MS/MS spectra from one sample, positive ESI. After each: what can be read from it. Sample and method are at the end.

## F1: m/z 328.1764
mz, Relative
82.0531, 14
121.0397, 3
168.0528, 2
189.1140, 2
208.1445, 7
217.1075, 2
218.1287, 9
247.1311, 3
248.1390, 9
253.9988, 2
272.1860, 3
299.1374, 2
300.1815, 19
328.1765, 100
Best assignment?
Precursor loses CO to 300.1815. Formula: undetermined. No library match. RT 95 s.

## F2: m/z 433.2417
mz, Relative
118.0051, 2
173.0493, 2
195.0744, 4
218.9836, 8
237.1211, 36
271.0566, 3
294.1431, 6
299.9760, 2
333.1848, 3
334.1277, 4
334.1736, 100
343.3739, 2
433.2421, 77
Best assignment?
Likely formula C20H34N4O5 ([M+Na]+, ion C20H34N4NaO5+). RT 95 s.

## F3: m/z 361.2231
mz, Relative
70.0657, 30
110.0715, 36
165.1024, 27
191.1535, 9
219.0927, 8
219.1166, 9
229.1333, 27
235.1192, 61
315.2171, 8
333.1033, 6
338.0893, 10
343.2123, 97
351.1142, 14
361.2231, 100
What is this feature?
Small ions: 165.1024 C9H13N2O+, 110.0715 C5H8N3+, 70.0657 C4H8N+. Possible markers: 110.0715 (histidine immonium), 70.0657 (proline immonium). Formula: undetermined. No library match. RT 96 s.

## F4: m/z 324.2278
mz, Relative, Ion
70.0659, 10, C4H8N+
86.0970, 13, C5H12N+
98.0967, 6, C6H12N+
137.0712, 12, C7H9N2O+ (C10H21NO2 lost)
165.1388, 20, C10H17N2+ (C7H13NO3 lost)
167.1543, 24, C10H19N2+ (C7H11NO3 lost)
181.1339, 9, C10H17N2O+ (C7H13NO2 lost)
184.1332, 6, C10H18NO2+ (C7H12N2O lost)
211.1443, 22, C11H19N2O2+ (C6H11NO lost)
278.2231, 17, C16H28N3O+ (CH2O2 lost)
283.0745, 7, 
301.0860, 85, 
319.0965, 27, 
324.2281, 100, C17H30N3O3+ (precursor)
Best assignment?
Ion formula C17H30N3O3+; adduct and structure open. This ion alone may not settle the call. RT 97 s.

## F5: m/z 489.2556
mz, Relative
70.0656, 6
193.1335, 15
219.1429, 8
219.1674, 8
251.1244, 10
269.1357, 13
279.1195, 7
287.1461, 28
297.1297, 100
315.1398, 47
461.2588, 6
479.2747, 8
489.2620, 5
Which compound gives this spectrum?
Small ions: 70.0656 C4H8N+. Ranked ion formulas (unconfirmed): C21H37N4O9+ (score 0.17, explains 78%). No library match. RT 100 s.

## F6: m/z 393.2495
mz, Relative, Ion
70.0657, 16, C4H8N+
110.0718, 21, C5H8N3+
162.1031, 5, C9H12N3+
207.1239, 7, C10H15N4O+ (C10H18O3 lost)
219.1162, 12, 
229.1336, 16, C14H17N2O+ (C6H16N2O3 lost)
235.1188, 100, C11H15N4O2+ (C9H18O2 lost)
282.7344, 4, 
303.3110, 4, 
309.0938, 8, 
343.1662, 5, 
343.2128, 93, C19H27N4O2+ (CH6O2 lost)
343.2583, 7, 
361.2239, 20, C19H29N4O3+ (CH4O lost)
Annotation?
Tentative composition C20H33N4O4+. RT 100 s.

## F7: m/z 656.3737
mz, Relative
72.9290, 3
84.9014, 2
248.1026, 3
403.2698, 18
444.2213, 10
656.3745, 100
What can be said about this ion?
Ranked ion formulas (unconfirmed): C28H60NNaO12P+ (score 0.08, explains 73%). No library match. RT 107 s.

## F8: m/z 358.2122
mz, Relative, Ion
70.0658, 16, C4H8N+
98.0969, 6, C6H12N+
120.0809, 15, C8H10N+
137.0710, 21, C7H9N2O+
138.1279, 7, C9H16N+
165.1387, 15, C10H17N2+ (C10H11NO3 lost)
167.1543, 26, C10H19N2+ (C10H9NO3 lost)
187.1230, 5, C12H15N2+ (C8H13NO3 lost)
211.1441, 24, C11H19N2O2+ (C9H9NO lost)
215.1181, 11, C13H15N2O+ (C7H13NO2 lost)
217.1681, 7, 
312.2068, 25, 
344.0784, 5, 
358.2131, 100, C20H28N3O3+ (precursor)
Which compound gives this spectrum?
Tentative composition C20H28N3O3+. RT 108 s.

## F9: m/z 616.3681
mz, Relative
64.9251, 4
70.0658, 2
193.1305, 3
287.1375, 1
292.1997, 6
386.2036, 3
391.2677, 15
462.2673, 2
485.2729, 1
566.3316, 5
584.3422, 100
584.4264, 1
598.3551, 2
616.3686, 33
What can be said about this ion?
Formula: undetermined. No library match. RT 110 s.

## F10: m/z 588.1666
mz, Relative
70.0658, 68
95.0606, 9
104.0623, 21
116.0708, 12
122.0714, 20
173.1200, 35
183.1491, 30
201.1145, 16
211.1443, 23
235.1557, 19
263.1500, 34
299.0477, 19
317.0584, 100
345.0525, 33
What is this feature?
Small ions: 122.0714 C6H8N3+, 116.0708 C5H10NO2+, 95.0606 C5H7N2+, 70.0658 C4H8N+. Possible markers: 70.0658 (proline immonium). Formula: undetermined. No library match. RT 112 s.

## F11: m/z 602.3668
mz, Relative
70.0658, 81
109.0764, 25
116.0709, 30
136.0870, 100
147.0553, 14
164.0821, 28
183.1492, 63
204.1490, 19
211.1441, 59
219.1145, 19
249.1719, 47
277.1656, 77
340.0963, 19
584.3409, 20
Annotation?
Small ions: 147.0553 C8H7N2O+, 136.0870 C7H10N3+, 116.0709 C5H10NO2+, 109.0764 C6H9N2+, 70.0658 C4H8N+. Possible markers: 70.0658 (proline immonium). Formula: undetermined. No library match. RT 114 s.

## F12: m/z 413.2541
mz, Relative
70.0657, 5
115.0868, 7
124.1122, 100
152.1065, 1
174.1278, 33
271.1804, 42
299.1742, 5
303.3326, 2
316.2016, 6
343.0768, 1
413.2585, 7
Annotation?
Small ions: 174.1278 C12H16N+, 124.1122 C8H14N+, 115.0868 C5H11N2O+. Ranked ion formulas (unconfirmed): C23H33N4O3+ (score 0.09, explains 80%). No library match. RT 115 s.

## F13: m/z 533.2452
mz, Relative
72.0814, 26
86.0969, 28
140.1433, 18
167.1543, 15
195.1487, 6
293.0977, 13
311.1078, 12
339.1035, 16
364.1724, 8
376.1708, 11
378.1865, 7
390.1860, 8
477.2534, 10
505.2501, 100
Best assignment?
Small ions: 167.1543 C10H19N2+, 140.1433 C9H18N+, 86.0969 C5H12N+, 72.0814 C4H10N+. Possible markers: 86.0969 (leucine or isoleucine immonium). Formula: undetermined. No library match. RT 118 s.

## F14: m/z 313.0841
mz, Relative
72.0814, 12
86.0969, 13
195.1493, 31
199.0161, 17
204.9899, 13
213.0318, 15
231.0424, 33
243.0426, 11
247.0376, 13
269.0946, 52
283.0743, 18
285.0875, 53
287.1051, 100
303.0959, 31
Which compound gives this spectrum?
Precursor loses CH2O to 283.0743, CO2 to 269.0946. Small ions: 86.0969 C5H12N+, 72.0814 C4H10N+. Formula: undetermined. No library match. RT 118 s.

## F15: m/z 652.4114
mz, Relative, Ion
56.0126, 3, 
66.0690, 3, 
70.0659, 7, 
87.0446, 15, C4H7O2+
89.0602, 100, C4H9O2+ (piece *CCOCCO)
133.0860, 40, C6H13O3+ (piece *CCOCCOCCO)
177.1128, 6, C8H17O4+ (piece *CCOCCOCCOCCO)
224.9141, 4, 
Identity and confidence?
[M+NH4]+ of C28H58O15, probably HO-PEG14-OH, OCCOCCOCCOCCOCCOCCOCCOCCOCCOCCOCCOCCOCCOCCO. Class: Organooxygen compounds. RT 119 s.
Possible structures for C28H58O15 [M+NH4]+ (probability): HO-PEG14-OH, OCCOCCOCCOCCOCCOCCOCCOCCOCCOCCOCCOCCOCCOCCO (85%); none of these (15%)

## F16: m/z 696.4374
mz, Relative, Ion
65.0032, 3, 
87.0445, 14, C4H7O2+
89.0602, 100, C4H9O2+ (piece *CCOCCO)
133.0862, 41, C6H13O3+ (piece *CCOCCOCCO)
177.1133, 5, C8H17O4+ (piece *CCOCCOCCOCCO)
219.1193, 12, 
303.3163, 4, 
Best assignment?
[M+NH4]+ of C30H62O16, probably HO-PEG15-OH, OCCOCCOCCOCCOCCOCCOCCOCCOCCOCCOCCOCCOCCOCCOCCO. Class: Organooxygen compounds. RT 123 s.
Possible structures for C30H62O16 [M+NH4]+ (probability): HO-PEG15-OH, OCCOCCOCCOCCOCCOCCOCCOCCOCCOCCOCCOCCOCCOCCOCCO (88%); none of these (12%)

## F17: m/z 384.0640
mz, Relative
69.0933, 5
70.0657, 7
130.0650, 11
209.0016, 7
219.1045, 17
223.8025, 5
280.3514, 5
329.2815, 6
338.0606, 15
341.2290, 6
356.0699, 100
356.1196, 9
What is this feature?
Precursor loses CO to 356.0699, CH2O2 to 338.0606. Small ions: 70.0657 C4H8N+. Ranked ion formulas (unconfirmed): C18H14N3O5S+ (score 0.10, explains 56%). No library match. RT 124 s.

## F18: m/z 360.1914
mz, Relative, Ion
70.0657, 100, C4H8N+
98.0603, 6, C5H8NO+
120.0811, 2, 
126.0552, 6, C6H8NO2+
166.0864, 2, 
167.1179, 1, 
195.1128, 2, 
217.1345, 1, 
219.0994, 2, 
219.1257, 1, 
263.1059, 1, 
263.1388, 44, C14H19N2O3+ (C5H7NO lost)
303.3211, 1, 
360.1906, 11, C19H26N3O4+ (precursor)
Annotation?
[M+H]+ of C19H25N3O4; a weak lead is Pro-Pro-Phe, O=C(O)C(Cc1ccccc1)NC(=O)C1CCCN1C(=O)C1CCCN1 or something close to it. Class: Polypeptides. RT 126 s.
Possible structures for C19H25N3O4 [M+H]+ (probability): Pro-Pro-Phe, O=C(O)C(Cc1ccccc1)NC(=O)C1CCCN1C(=O)C1CCCN1 (57%); Pro-Phe-Pro, O=C(NC(Cc1ccccc1)C(=O)N1CCCC1C(=O)O)C1CCCN1 (4%); none of these (39%)

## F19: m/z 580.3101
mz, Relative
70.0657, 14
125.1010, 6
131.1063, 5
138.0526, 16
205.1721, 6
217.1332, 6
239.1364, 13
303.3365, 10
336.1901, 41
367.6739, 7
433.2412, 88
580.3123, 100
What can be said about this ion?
Ion formula C29H43N5NaO6+; adduct and structure open. RT 126 s.

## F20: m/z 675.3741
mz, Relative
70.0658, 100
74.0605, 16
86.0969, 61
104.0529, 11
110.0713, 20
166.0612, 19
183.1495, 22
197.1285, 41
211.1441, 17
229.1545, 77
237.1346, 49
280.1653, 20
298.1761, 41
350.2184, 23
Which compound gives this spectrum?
Small ions: 166.0612 C7H8N3O2+, 110.0713 C5H8N3+, 86.0969 C5H12N+, 74.0605 C3H8NO+, 70.0658 C4H8N+. Possible markers: 110.0713 (histidine immonium), 86.0969 (leucine or isoleucine immonium), 70.0658 (proline immonium). Formula: undetermined. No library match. RT 128 s.

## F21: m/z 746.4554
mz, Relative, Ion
70.0657, 100, C4H8N+
86.0970, 17, C5H12N+
110.0716, 98, C5H8N3+
138.0659, 9, C6H8N3O+
178.1344, 22, C10H16N3+
183.1492, 69, C10H19N2O+
189.1236, 8, C8H17N2O3+
211.1440, 45, C11H19N2O2+
223.1547, 60, C10H23O5+
251.1505, 50, 
286.1763, 94, C13H24N3O4+
303.3446, 8, 
461.2877, 16, 
496.3155, 11, 
What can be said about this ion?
Tentative composition C36H60N9O8+. RT 128 s.

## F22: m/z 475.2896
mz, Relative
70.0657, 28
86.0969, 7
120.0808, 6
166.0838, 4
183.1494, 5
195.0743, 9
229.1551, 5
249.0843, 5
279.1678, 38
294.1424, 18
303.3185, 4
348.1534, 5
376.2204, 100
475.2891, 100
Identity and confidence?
Likely formula C23H40N4O5 ([M+Na]+, ion C23H40N4NaO5+). RT 128 s.

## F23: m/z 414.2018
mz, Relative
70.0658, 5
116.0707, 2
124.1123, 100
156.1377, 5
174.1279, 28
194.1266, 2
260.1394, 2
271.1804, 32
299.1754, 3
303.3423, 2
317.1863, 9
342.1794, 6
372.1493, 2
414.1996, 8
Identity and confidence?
Small ions: 174.1279 C12H16N+, 124.1123 C8H14N+. Ranked ion formulas (unconfirmed): C22H28N3O5+ (score 0.37, explains 76%). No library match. RT 128 s.

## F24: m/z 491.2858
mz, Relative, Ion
70.0657, 100, C4H8N+
104.0532, 56, 
116.0709, 28, C5H10NO2+
120.0809, 55, C8H10N+
154.1586, 10, C10H20N+
181.0972, 9, C9H13N2O2+
201.1056, 13, 
217.1330, 30, 
229.0998, 11, 
229.1564, 21, 
245.1274, 20, 
263.1390, 14, C14H19N2O3+
303.3334, 14, 
376.1678, 30, 
Which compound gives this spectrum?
Likely formula C25H38N4O6 ([M+H]+, ion C25H39N4O6+). RT 129 s.

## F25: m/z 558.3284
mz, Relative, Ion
70.0657, 100, C4H8N+
72.0814, 10, C4H10N+
98.0602, 6, C5H8NO+
120.0807, 2, 
126.0552, 10, C6H8NO2+
166.0864, 3, 
167.1180, 2, 
171.1495, 6, C9H19N2O+
195.1126, 5, C10H15N2O2+
199.1435, 2, 
235.1180, 3, 
263.1389, 76, C14H19N2O3+
303.3237, 2, 
360.1915, 64, 
Which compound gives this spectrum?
[M+H]+ of C29H43N5O6; probably CC(C)C(N)C(=O)NC(C(=O)N1CCCC1C(=O)N1CCCC1C(=O)NC(Cc1ccccc1)C(=O)O)C(C)C or a near isomer. Class: Polypeptides. RT 129 s.
Possible structures for C29H43N5O6 [M+H]+ (probability): CC(C)C(N)C(=O)NC(C(=O)N1CCCC1C(=O)N1CCCC1C(=O)NC(Cc1ccccc1)C(=O)O)C(C)C (77%); none of these (23%)

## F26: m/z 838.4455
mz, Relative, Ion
70.0658, 100, C4H8N+
127.0868, 8, C6H11N2O+
155.0816, 66, C7H11N2O2+
183.1495, 59, C10H19N2O+
217.1333, 21, C13H17N2O+
218.0179, 11, 
230.1139, 42, C9H16N3O4+
240.1707, 13, C12H22N3O2+
245.1283, 11, C14H17N2O2+
252.1333, 21, 
337.2231, 61, C16H33O7+
365.2179, 34, C17H33O8+
594.3243, 33, 
609.3372, 8, C27H45N8O8+
Annotation?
[M+H]+ of C41H59N9O10; a weak lead is CCC(C)C(NC(=O)C1CCCN1C(=O)CNC(=O)C1CCCN1C(=O)C(Cc1ccccc1)NC(=O)C1CCCN1)C(=O)N1CCCC1C(=O)NC(CC(N)=O)C(=O)O or something close to it. Class: Peptidomimetics. RT 131 s.
Possible structures for C41H59N9O10 [M+H]+ (probability): CCC(C)C(NC(=O)C1CCCN1C(=O)CNC(=O)C1CCCN1C(=O)C(Cc1ccccc1)NC(=O)C1CCCN1)C(=O)N1CCCC1C(=O)NC(CC(N)=O)C(=O)O (42%); CC(C)CC(NC(=O)C1CCCN1C(=O)CNC(=O)C1CCCN1C(=O)C(Cc1ccccc1)NC(=O)C1CCCN1)C(=O)N1CCCC1C(=O)NC(CC(N)=O)C(=O)O (in silico) (3%); none of these (55%)

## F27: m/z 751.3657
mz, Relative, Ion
70.0658, 100, C4H8N+
72.0814, 19, C4H10N+
136.0756, 21, C8H10NO+
166.0859, 8, C9H12NO2+
169.1338, 26, C9H17N2O+
197.1280, 17, C8H15N5O+•
216.9084, 27, 
233.1288, 12, C13H17N2O2+
261.1236, 12, C14H17N2O3+
263.1389, 20, C14H19N2O3+
303.3371, 7, 
326.1698, 15, 
343.1972, 7, C14H31O9+
489.2315, 9, C19H33N6O9+
Identity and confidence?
[M+H]+ of C38H50N6O10; a weak lead is CC(C)C(NC(=O)C1CCCN1C(=O)C(N)Cc1ccc(O)cc1)C(=O)NC(CCC(=O)O)C(=O)N1CCCC1C(=O)NC(Cc1ccccc1)C(=O)O or something close to it. Class: Carboxylic acids and derivatives. RT 132 s.
Possible structures for C38H50N6O10 [M+H]+ (probability): CC(C)C(NC(=O)C1CCCN1C(=O)C(N)Cc1ccc(O)cc1)C(=O)NC(CCC(=O)O)C(=O)N1CCCC1C(=O)NC(Cc1ccccc1)C(=O)O (61%); none of these (39%)

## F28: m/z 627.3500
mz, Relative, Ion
70.0658, 100, C4H8N+
120.0810, 6, C8H10N+
127.0868, 20, C6H11N2O+
155.0815, 38, C7H11N2O2+
183.1492, 6, C10H19N2O+
217.1336, 20, C13H17N2O+
229.1547, 85, C11H21N2O3+
245.1285, 11, C14H17N2O2+
252.1341, 4, C12H18N3O3+
270.1451, 3, 
286.1761, 24, C13H24N3O4+
337.2232, 4, C16H33O7+
383.2289, 42, C18H31N4O5+
530.2986, 3, 
Identity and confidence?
[M+H]+ of C32H46N6O7; probably Isoleucine, L-prolyl-phenylalanyl-prolylglycyl-prolyl-, CCC(C)C(NC(=O)C1CCCN1C(=O)CNC(=O)C1CCCN1C(=O)C(Cc1ccccc1)NC(=O)C1CCCN1)C(=O)O or a near isomer. Class: Polypeptides. RT 133 s.
Possible structures for C32H46N6O7 [M+H]+ (probability): Isoleucine, L-prolyl-phenylalanyl-prolylglycyl-prolyl-, CCC(C)C(NC(=O)C1CCCN1C(=O)CNC(=O)C1CCCN1C(=O)C(Cc1ccccc1)NC(=O)C1CCCN1)C(=O)O (74%); none of these (26%)

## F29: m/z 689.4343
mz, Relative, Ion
70.0657, 59, C4H8N+
86.0969, 6, C5H12N+
110.0716, 62, C5H8N3+
138.0663, 7, C6H8N3O+
178.1338, 18, C10H16N3+
183.1492, 14, C10H19N2O+
206.1285, 4, C11H16N3O+
211.1440, 10, C11H19N2O2+
223.1553, 44, 
229.1546, 100, C11H21N2O3+
251.1502, 44, 
439.2917, 8, C22H39N4O5+
461.2871, 6, C23H37N6O4+
689.4329, 3, C34H57N8O7+ (precursor)
Best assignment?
[M+H]+ of C34H56N8O7; a weak lead is CC(C)CC(NC(=O)C1CCCN1C(=O)C(CC(C)C)NC(=O)C1CCCN1C(=O)C(CC(C)C)NC(=O)C(N)Cc1cnc[nH]1)C(=O)O or something close to it. RT 134 s.
Possible structures for C34H56N8O7 [M+H]+ (probability): CC(C)CC(NC(=O)C1CCCN1C(=O)C(CC(C)C)NC(=O)C1CCCN1C(=O)C(CC(C)C)NC(=O)C(N)Cc1cnc[nH]1)C(=O)O (31%); CC(C)CC(N)C(=O)NC(Cc1cnc[nH]1)C(=O)NC(CC(C)C)C(=O)N1CCCC1C(=O)NC(CC(C)C)C(=O)N1CCCC1C(=O)O (4%); none of these (65%)

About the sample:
Species: Staphylococcus
Acquired on: Q Exactive HF
Preparation in this study: Butanol extraction of culture supernatant; LC-MS/MS on Q Exactive HF.
Sample metadata: medium: TSB
Title: Staphylococcus epidermidis antimicrobial peptides and heterologous BGC knockout
Accession: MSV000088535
